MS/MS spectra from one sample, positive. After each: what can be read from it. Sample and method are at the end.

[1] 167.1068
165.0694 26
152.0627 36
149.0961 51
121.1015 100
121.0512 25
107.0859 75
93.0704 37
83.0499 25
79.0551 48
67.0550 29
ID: Likely formula C10H14O2 ([M+H]+, ion C10H15O2+). Retention 16.2 min.
Possible structures for C10H14O2 [M+H]+ (probability): 6-Pentyl-2H-pyran-2-one, CCCCCc1cccc(=O)o1, p=0.11 | Isochaminic acid, CC1(C)C2C=C(C(=O)O)CCC21, p=0.10 | C=C1C(=O)OC2(C)CCCCC12, p=0.05 | not listed, p=0.74

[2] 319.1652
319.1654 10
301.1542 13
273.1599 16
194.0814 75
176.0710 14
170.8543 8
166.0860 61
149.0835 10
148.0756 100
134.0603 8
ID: Likely formula C17H22N2O4 ([M+H]+, ion C17H23N2O4+). Retention 15.3 min.

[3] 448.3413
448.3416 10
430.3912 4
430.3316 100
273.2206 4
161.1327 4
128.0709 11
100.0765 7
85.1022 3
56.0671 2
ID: The ion is C27H46NO4+. Retention 16.0 min.

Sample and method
Instrument: Q Exactive
Sample metadata: method: iterative inclusion list acquisition; material: sewage sludge
Title: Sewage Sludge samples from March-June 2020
